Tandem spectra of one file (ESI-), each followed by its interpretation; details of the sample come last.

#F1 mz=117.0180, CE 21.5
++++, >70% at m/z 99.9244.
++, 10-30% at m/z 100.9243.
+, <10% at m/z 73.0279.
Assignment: Likely inorganic or metal-containing ion. Confidence 0.80. The spectrum may be mixed. RT 2428 s.

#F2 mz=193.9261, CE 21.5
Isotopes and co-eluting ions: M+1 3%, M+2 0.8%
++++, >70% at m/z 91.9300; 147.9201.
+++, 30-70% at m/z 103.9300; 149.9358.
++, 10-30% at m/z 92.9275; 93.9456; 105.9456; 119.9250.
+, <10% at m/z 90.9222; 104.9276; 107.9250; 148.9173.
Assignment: Likely inorganic or metal-containing ion. Confidence 0.80. RT 2428 s.

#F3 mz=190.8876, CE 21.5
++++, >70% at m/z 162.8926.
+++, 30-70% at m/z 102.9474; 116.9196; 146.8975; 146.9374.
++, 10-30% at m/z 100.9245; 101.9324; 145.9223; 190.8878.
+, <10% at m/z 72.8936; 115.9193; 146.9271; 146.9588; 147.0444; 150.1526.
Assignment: Likely inorganic or metal-containing ion. Confidence 0.80. The spectrum may be mixed. RT 2429 s.

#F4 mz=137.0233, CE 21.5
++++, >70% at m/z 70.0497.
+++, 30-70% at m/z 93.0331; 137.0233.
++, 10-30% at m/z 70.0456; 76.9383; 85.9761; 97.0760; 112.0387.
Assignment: Likely inorganic or metal-containing ion. A better scan would help confirm this. Confidence 0.77. The spectrum may be mixed. RT 2429 s.

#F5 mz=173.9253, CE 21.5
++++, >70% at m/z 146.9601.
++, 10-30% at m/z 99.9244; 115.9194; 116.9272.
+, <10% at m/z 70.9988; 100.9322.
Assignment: Likely inorganic or metal-containing ion. Confidence 0.80. RT 2430 s.

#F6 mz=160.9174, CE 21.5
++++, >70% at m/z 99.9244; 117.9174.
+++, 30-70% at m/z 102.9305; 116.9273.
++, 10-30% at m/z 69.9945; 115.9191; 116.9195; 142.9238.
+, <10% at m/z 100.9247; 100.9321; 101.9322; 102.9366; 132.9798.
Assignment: Likely inorganic or metal-containing ion. Confidence 0.80. The spectrum may be mixed. RT 2430 s.

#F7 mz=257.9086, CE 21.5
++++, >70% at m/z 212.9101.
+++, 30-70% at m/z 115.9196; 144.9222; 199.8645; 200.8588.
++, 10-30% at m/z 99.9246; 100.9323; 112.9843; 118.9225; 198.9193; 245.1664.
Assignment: Likely inorganic or metal-containing ion. Confidence 0.80. RT 2430 s.

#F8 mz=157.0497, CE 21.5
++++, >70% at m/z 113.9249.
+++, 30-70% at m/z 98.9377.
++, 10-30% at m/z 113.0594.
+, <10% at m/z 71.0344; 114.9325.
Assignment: Likely inorganic or metal-containing ion. Confidence 0.80. The spectrum may be mixed. RT 2430 s.

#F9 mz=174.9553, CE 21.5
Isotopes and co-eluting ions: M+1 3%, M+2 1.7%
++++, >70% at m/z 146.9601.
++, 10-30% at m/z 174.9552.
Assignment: Likely inorganic or metal-containing ion. Confidence 0.80. RT 2431 s.

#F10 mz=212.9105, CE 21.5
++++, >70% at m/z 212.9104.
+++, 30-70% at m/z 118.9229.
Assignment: Likely inorganic or metal-containing ion. Confidence 0.80. RT 2431 s.

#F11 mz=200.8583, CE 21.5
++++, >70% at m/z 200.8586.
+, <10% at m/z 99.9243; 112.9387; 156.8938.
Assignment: Likely inorganic or metal-containing ion. A better scan would help confirm this. Confidence 0.78. RT 2431 s.

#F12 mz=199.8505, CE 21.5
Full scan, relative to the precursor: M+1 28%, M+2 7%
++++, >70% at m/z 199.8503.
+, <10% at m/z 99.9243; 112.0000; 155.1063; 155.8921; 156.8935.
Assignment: Likely inorganic or metal-containing ion. Confidence 0.80. RT 2431 s.

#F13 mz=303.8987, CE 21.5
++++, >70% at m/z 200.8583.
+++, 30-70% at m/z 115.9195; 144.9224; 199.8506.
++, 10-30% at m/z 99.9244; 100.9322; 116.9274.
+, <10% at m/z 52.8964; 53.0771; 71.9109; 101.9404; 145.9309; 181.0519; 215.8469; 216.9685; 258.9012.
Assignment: Likely inorganic or metal-containing ion. Confidence 0.80. RT 2432 s.

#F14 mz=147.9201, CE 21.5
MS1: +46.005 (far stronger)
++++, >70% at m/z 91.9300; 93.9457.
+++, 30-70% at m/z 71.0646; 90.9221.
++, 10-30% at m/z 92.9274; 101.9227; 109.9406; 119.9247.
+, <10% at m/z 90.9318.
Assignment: Likely inorganic or metal-containing ion. Confidence 0.80. RT 2432 s.

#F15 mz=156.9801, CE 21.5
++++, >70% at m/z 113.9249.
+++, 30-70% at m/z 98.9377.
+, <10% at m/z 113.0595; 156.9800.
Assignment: Likely inorganic or metal-containing ion. Confidence 0.80. RT 2432 s.

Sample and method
Organism: Solanum lycopersicum
Mass spectrometer: Thermo Q Exactive Plus Orbitrap
Preparation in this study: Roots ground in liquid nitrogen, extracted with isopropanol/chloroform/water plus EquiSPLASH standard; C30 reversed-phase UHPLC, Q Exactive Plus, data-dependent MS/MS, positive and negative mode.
Sample metadata: strain: Moneymaker; treatment: hypoxia (48 h waterlogging); extract: isopropanol/chloroform/methanol lipid extraction; material: roots; method: C30 reversed phase, negative mode
Project: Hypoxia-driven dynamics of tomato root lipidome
